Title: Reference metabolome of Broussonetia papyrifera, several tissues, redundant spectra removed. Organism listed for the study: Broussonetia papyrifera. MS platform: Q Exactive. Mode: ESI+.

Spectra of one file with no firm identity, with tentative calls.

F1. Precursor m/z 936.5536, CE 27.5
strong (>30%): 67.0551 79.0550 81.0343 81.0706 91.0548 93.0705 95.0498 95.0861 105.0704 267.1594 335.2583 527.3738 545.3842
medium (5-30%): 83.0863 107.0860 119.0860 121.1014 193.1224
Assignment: By mass alone: 121.1014 C9H13+, 119.0860 C9H11+, 107.0860 C8H11+, 105.0704 C8H9+, 95.0861 C7H11+, 95.0498 C6H7O+, 93.0705 C7H9+, 91.0548 C7H7+, 83.0863 C6H11+, 81.0706 C6H9+. Often a marker: 91.0548 (benzyl or tropylium); isomers are possible.

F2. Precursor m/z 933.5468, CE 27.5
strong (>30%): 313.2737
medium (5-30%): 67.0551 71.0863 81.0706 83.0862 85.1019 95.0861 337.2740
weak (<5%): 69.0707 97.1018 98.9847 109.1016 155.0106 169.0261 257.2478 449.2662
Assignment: By mass alone: 95.0861 C7H11+, 85.1019 C6H13+, 83.0862 C6H11+, 81.0706 C6H9+.

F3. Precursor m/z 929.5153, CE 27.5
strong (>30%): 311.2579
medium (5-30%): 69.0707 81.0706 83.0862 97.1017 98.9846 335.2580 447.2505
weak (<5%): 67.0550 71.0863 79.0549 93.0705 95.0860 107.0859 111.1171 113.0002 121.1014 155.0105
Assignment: By mass alone: 97.1017 C7H13+, 83.0862 C6H11+, 81.0706 C6H9+.

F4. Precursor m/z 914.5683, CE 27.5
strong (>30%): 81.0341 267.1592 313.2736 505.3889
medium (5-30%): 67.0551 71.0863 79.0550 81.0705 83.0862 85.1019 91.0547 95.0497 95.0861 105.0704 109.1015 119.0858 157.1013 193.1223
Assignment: By mass alone: 157.1013 C12H13+, 119.0858 C9H11+, 109.1015 C8H13+, 105.0704 C8H9+, 95.0861 C7H11+, 95.0497 C6H7O+, 91.0547 C7H7+, 85.1019 C6H13+, 83.0862 C6H11+, 81.0705 C6H9+, 81.0341 C5H5O+.

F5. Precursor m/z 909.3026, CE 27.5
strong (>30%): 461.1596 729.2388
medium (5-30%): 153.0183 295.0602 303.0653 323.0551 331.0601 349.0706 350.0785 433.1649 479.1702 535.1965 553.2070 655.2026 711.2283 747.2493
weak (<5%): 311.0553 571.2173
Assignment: Best ion formula, uncertain: C42H53O22+. Estimated probability 0.57.
Fragment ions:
153.0183 C7H5O4+
295.0602 C17H11O5+
303.0653 C19H11O4+
311.0553 C17H11O6+
323.0551 C18H11O6+
331.0601 C20H11O5+
349.0706 C20H13O6+
350.0785 C20H14O6+•
433.1649 C26H25O6+
461.1596 C27H25O7+
479.1702 C27H27O8+
535.1965 C30H31O9+
553.2070 C30H33O10+
655.2026 C33H35O14+

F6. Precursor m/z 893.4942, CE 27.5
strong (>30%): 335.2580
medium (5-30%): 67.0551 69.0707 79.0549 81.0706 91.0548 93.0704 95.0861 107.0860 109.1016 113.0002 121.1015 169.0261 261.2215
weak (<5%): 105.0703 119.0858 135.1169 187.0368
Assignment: Best ion formula, uncertain: C44H79O14P2+. Estimated probability 0.71.
Fragment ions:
67.0551 C5H7+
69.0707 C5H9+
79.0549 C6H7+
81.0706 C6H9+
91.0548 C7H7+
93.0704 C7H9+
95.0861 C7H11+
105.0703 C8H9+
107.0860 C8H11+
109.1016 C8H13+
113.0002 CH6O4P+
121.1015 C9H13+
135.1169 C10H15+
169.0261 C4H10O5P+
261.2215 C18H29O+
Ranked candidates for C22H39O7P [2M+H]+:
CCC=CCC=CCC=CCCCCCCCC(=O)OCC(O)COP(=O)(O)OC (in silico): 0.10
CCC=CCC=CCC=CCCCCCCCC(=O)OC(CO)COP(=O)(O)OC (in silico): 0.05
not listed: 0.85

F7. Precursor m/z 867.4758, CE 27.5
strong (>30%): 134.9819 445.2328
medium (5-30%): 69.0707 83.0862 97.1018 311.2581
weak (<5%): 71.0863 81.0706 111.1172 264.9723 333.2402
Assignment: By mass alone: 97.1018 C7H13+, 83.0862 C6H11+.

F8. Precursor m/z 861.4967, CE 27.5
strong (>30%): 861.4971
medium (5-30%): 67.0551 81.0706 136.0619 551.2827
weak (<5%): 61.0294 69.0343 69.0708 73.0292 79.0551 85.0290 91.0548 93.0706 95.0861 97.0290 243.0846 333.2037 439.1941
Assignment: By mass alone: 136.0619 C5H6N5+, 97.0290 C5H5O2+, 95.0861 C7H11+, 93.0706 C7H9+, 91.0548 C7H7+, 85.0290 C4H5O2+, 81.0706 C6H9+. Often a marker: 136.0619 (protonated adenine), 91.0548 (benzyl or tropylium); isomers are possible.

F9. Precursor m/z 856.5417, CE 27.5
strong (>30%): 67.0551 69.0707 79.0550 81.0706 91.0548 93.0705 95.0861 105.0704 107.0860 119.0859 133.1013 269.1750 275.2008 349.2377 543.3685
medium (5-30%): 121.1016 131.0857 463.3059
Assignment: By mass alone: 133.1013 C10H13+, 131.0857 C10H11+, 121.1016 C9H13+, 119.0859 C9H11+, 107.0860 C8H11+, 105.0704 C8H9+, 95.0861 C7H11+, 93.0705 C7H9+, 91.0548 C7H7+, 81.0706 C6H9+, 79.0550 C6H7+. Often a marker: 91.0548 (benzyl or tropylium); isomers are possible.

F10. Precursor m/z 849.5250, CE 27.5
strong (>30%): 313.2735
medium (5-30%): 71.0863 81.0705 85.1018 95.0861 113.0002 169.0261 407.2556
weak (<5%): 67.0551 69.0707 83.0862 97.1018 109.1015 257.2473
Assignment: Best ion formula, uncertain: C40H83O14P2+.

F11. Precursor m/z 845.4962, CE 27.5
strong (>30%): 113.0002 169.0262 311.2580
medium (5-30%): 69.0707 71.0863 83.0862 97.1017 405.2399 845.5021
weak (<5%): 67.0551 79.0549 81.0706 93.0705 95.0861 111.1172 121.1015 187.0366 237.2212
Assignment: By mass alone: 97.1017 C7H13+, 83.0862 C6H11+.

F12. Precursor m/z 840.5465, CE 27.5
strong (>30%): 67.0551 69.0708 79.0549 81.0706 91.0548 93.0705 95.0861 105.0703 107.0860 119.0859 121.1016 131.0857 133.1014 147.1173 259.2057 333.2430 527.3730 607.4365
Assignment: By mass alone: 147.1173 C11H15+, 133.1014 C10H13+, 131.0857 C10H11+, 121.1016 C9H13+, 119.0859 C9H11+, 107.0860 C8H11+, 105.0703 C8H9+, 95.0861 C7H11+, 93.0705 C7H9+, 91.0548 C7H7+, 81.0706 C6H9+, 79.0549 C6H7+. Often a marker: 91.0548 (benzyl or tropylium); isomers are possible. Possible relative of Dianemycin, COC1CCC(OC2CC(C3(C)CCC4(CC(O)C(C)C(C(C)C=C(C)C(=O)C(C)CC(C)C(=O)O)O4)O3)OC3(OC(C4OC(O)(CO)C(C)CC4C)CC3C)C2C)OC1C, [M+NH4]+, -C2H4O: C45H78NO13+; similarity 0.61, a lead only.

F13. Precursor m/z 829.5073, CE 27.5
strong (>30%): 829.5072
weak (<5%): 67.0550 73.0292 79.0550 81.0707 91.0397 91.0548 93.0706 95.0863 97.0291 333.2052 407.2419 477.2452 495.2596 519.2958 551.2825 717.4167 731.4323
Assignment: Best ion formula, uncertain: C45H74NaO12+. Estimated probability 0.51.
Fragment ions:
67.0550 C5H7+
73.0292 C3H5O2+
79.0550 C6H7+
81.0707 C6H9+
91.0397 C3H7O3+
91.0548 C7H7+
93.0706 C7H9+
95.0863 C7H11+
97.0291 C5H5O2+
333.2052 C18H30NaO4+
407.2419 C21H36NaO6+
495.2596 C26H39O9+
829.5072 C45H74NaO12+ precursor
Ranked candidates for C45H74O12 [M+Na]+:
CCCCCCCCCCCCC(OC(C)=O)C1CCC(C2CCC(C(CCC(CCCCCC(CC3=CC(C)OC3=O)OC(C)=O)OC(C)=O)OC(C)=O)O2)O1: 0.19
CCCCCCC(CCCC(OC(C)=O)C1CCC(C2CCC(C(CCC(CCCCCCCCCC3=CC(C)OC3=O)OC(C)=O)OC(C)=O)O2)O1)OC(C)=O: 0.05
CCCCCCCCCCCCC(OC(C)=O)C1CCC(C(CCC(OC(C)=O)C2CCC(CCCCCC(CC3=CC(C)OC3=O)OC(C)=O)O2)OC(C)=O)O1: 0.03
CCC(OC(C)=O)C(CCCCCCC(OC(C)=O)C1CCC(C2CCC(C(CCCCCCCCCCCCC3=CC(C)OC3=O)OC(C)=O)O2)O1)OC(C)=O: 0.03
not listed: 0.70

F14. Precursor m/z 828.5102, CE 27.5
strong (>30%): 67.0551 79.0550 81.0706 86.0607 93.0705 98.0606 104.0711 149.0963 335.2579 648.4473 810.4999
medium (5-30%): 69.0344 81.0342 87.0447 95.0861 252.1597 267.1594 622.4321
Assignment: Losses from the precursor: C6H12O6 to 648.4473. By mass alone: 149.0963 C10H13O+, 104.0711 C4H10NO2+, 98.0606 C5H8NO+, 95.0861 C7H11+, 93.0705 C7H9+, 87.0447 C4H7O2+, 86.0607 C4H8NO+, 81.0706 C6H9+, 81.0342 C5H5O+.

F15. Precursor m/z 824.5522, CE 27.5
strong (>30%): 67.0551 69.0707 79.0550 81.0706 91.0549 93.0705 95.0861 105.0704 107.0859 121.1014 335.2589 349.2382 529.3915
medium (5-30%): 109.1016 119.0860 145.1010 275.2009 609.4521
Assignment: By mass alone: 121.1014 C9H13+, 119.0860 C9H11+, 109.1016 C8H13+, 107.0859 C8H11+, 105.0704 C8H9+, 95.0861 C7H11+, 93.0705 C7H9+, 91.0549 C7H7+, 81.0706 C6H9+, 79.0550 C6H7+. Often a marker: 91.0549 (benzyl or tropylium); isomers are possible.

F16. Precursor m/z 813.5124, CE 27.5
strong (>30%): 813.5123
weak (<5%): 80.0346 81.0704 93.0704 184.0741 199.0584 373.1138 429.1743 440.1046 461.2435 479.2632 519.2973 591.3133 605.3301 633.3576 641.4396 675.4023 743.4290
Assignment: By mass alone: 93.0704 C7H9+, 81.0704 C6H9+.

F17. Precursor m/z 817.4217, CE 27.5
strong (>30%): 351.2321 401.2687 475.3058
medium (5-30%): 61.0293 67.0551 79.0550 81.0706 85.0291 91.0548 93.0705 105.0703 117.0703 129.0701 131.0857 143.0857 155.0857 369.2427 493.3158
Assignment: Best ion formula, uncertain: C40H65O17+. Estimated probability 0.67.
Fragment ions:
61.0293 C2H5O2+
67.0551 C5H7+
79.0550 C6H7+
81.0706 C6H9+
85.0291 C4H5O2+
91.0548 C7H7+
93.0705 C7H9+
105.0703 C8H9+
117.0703 C9H9+
129.0701 C10H9+
131.0857 C10H11+
143.0857 C11H11+
155.0857 C12H11+
351.2321 C24H31O2+
369.2427 C24H33O3+
401.2687 C25H37O4+
475.3058 C28H43O6+

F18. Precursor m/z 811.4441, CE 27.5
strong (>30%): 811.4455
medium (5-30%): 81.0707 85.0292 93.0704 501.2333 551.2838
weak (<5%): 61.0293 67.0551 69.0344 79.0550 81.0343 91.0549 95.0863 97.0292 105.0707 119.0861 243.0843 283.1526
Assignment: Best ion formula, uncertain: C40H68NaO15+. Estimated probability 0.56.
Fragment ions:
61.0293 C2H5O2+
67.0551 C5H7+
69.0344 C4H5O+
79.0550 C6H7+
81.0343 C5H5O+
81.0707 C6H9+
85.0292 C4H5O2+
91.0549 C7H7+
93.0704 C7H9+
95.0863 C7H11+
97.0292 C5H5O2+
105.0707 C8H9+
119.0861 C9H11+
243.0843 C9H16NaO6+
283.1526 C13H24NaO5+
551.2838 C27H44NaO10+
811.4455 C40H68NaO15+ precursor

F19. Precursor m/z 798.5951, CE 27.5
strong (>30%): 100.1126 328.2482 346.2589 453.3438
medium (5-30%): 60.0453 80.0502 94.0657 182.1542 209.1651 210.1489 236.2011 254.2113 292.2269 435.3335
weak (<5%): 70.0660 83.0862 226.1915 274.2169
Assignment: By mass alone: 100.1126 C6H14N+, 94.0657 C6H8N+, 80.0502 C5H6N+.

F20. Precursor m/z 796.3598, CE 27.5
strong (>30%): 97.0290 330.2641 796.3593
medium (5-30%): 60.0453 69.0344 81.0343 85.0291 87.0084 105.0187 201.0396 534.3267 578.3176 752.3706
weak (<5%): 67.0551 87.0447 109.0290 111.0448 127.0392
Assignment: Best ion formula, uncertain: C35H58NO19+. Estimated probability 0.62.
Fragment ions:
60.0453 C2H6NO+
69.0344 C4H5O+
81.0343 C5H5O+
85.0291 C4H5O2+
87.0084 C3H3O3+
97.0290 C5H5O2+
105.0187 C3H5O4+
109.0290 C6H5O2+
127.0392 C6H7O3+
201.0396 C8H9O6+
330.2641 C18H36NO4+
578.3176 C27H48NO12+
752.3706 C34H58NO17+ loss of CO2
796.3593 C35H58NO19+ precursor

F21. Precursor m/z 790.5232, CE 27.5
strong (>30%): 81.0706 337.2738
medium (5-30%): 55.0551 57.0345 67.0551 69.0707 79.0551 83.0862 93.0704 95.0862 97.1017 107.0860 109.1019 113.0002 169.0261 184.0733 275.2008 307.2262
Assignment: By mass alone: 109.1019 C8H13+, 107.0860 C8H11+, 97.1017 C7H13+, 95.0862 C7H11+, 93.0704 C7H9+, 83.0862 C6H11+, 81.0706 C6H9+.

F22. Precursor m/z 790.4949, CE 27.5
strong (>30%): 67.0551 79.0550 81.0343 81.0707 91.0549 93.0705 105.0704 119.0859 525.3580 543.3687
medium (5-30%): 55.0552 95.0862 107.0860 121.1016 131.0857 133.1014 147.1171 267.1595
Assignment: By mass alone: 147.1171 C11H15+, 133.1014 C10H13+, 131.0857 C10H11+, 121.1016 C9H13+, 119.0859 C9H11+, 107.0860 C8H11+, 105.0704 C8H9+, 95.0862 C7H11+, 93.0705 C7H9+, 91.0549 C7H7+. Often a marker: 91.0549 (benzyl or tropylium); isomers are possible.

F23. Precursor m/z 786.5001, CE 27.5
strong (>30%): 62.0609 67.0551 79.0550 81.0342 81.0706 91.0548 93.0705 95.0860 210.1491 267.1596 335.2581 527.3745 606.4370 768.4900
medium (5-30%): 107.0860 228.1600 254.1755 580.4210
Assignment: Best ion formula, uncertain: C41H72NO13+. Estimated probability 0.63.
Fragment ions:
62.0609 C2H8NO+
67.0551 C5H7+
79.0550 C6H7+
81.0342 C5H5O+
81.0706 C6H9+
91.0548 C7H7+
93.0705 C7H9+
95.0860 C7H11+
107.0860 C8H11+
210.1491 C12H20NO2+
228.1600 C12H22NO3+
254.1755 C14H24NO3+
267.1596 C15H23O4+
335.2581 C21H35O3+
580.4210 C33H58NO7+
606.4370 C35H60NO7+
768.4900 C41H70NO12+ loss of H2O

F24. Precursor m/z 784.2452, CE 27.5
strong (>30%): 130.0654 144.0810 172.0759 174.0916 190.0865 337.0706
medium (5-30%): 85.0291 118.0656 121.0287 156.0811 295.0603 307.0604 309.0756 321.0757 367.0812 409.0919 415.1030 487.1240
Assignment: Best ion formula, uncertain: C38H42NO17+. Estimated probability 0.59.
Fragment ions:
85.0291 C4H5O2+
118.0656 C8H8N+
121.0287 C7H5O2+
130.0654 C9H8N+
144.0810 C10H10N+
156.0811 C11H10N+
172.0759 C11H10NO+
174.0916 C11H12NO+
190.0865 C11H12NO2+
295.0603 C17H11O5+
307.0604 C18H11O5+
321.0757 C19H13O5+
337.0706 C19H13O6+
367.0812 C20H15O7+
409.0919 C22H17O8+
415.1030 C21H19O9+
487.1240 C24H23O11+

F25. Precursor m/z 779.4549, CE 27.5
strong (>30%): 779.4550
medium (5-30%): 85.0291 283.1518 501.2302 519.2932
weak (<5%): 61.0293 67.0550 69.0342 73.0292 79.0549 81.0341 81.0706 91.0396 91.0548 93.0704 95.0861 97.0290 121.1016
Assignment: Ion C40H68NaO13+, likely [M+Na]+ of C40H68O13; structure open. Estimated probability 0.81.
Fragment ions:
61.0293 C2H5O2+
67.0550 C5H7+
69.0342 C4H5O+
73.0292 C3H5O2+
79.0549 C6H7+
81.0341 C5H5O+
81.0706 C6H9+
85.0291 C4H5O2+
91.0396 C3H7O3+
91.0548 C7H7+
93.0704 C7H9+
95.0861 C7H11+
97.0290 C5H5O2+
121.1016 C9H13+
283.1518 C13H24NaO5+
519.2932 C27H44NaO8+
779.4550 C40H68NaO13+ precursor
